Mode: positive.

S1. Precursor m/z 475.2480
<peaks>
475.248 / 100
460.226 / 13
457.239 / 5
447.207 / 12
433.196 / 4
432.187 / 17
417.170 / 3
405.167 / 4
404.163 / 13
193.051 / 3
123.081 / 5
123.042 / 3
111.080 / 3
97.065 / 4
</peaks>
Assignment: Neutral losses: H2O to 457.239. Small ions: 97.065 C6H9O+. No confident formula. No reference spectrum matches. Elutes at 435 s.

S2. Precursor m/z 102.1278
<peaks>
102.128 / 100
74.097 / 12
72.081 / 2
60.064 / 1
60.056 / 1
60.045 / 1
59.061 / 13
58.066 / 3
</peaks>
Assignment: Composition C6H16N+; not identified further. Class: Organonitrogen compounds. Elutes at 437 s.
Peaks: 58.066: C3H8N+; 72.081: C4H10N+; 74.097: C4H12N+; 102.128: C6H16N+ precursor

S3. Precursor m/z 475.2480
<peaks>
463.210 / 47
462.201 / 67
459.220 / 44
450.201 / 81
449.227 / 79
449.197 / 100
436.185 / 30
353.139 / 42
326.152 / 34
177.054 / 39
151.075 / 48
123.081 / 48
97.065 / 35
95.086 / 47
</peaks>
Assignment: Best ion formula, uncertain: C30H35O5+. Another ion of the same compound would help confirm this. Elutes at 440 s.

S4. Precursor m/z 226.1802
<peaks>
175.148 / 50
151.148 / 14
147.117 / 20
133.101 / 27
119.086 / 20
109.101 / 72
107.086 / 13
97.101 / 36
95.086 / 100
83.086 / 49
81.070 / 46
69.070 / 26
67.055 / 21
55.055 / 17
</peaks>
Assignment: Best ion formula, uncertain: C13H24NO2+. Elutes at 442 s.
Peaks: 55.055: C4H7+; 67.055: C5H7+; 69.070: C5H9+; 81.070: C6H9+; 83.086: C6H11+; 95.086: C7H11+; 97.101: C7H13+; 107.086: C8H11+; 109.101: C8H13+; 119.086: C9H11+; 133.101: C10H13+; 147.117: C11H15+; 151.148: C11H19+

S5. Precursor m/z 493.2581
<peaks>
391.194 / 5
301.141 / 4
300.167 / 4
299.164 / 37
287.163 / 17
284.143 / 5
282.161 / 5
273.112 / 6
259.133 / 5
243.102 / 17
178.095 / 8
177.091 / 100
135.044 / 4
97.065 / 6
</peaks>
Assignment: Best ion formula, uncertain: C30H37O6+. Elutes at 444 s.
Peaks: 97.065: C6H9O+; 135.044: C8H7O2+; 177.091: C11H13O2+; 243.102: C15H15O3+; 259.133: C16H19O3+; 273.112: C16H17O4+; 287.163: C18H23O3+; 299.164: C19H23O3+

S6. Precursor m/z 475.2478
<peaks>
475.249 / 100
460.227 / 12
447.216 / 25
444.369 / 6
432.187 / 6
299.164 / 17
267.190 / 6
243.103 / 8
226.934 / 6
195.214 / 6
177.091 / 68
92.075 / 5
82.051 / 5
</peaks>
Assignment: Best ion formula, uncertain: C30H35O5+. Another ion of the same compound would help confirm this. Elutes at 445 s.
Peaks: 177.091: C11H13O2+; 243.103: C15H15O3+; 299.164: C19H23O3+; 447.216: C28H31O5+; 460.227: C29H32O5+•; 475.249: C30H35O5+ precursor

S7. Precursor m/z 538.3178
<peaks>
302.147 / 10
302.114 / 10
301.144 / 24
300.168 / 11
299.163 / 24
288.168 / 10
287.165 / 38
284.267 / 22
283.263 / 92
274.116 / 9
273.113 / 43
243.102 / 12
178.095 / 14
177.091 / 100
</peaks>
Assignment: No confident formula. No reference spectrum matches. Elutes at 446 s.

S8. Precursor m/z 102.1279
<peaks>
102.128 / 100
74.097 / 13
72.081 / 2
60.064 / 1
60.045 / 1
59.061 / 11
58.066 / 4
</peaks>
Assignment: Likely Triethylamine, CCN(CC)CC (C6H15N, [M+H]+). Class: Organonitrogen compounds. Elutes at 447 s.
Possible structures for C6H15N [M+H]+ (probability): Triethylamine, CCN(CC)CC: 79%; not listed: 21%
Peaks: 58.066: C3H8N+; 72.081: C4H10N+; 74.097: C4H12N+; 102.128: C6H16N+ precursor

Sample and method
Organism or sample type: Homo sapiens
Instrument: Q Exactive
Preparation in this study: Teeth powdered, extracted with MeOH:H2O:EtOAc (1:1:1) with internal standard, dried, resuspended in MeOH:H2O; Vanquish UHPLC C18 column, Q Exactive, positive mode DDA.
Treatment: peroxymonosulfate bleaching
Method: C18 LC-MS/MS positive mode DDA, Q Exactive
Material: tooth crown (enamel and dentin)
Data set: phase 3 300 human teeth samples
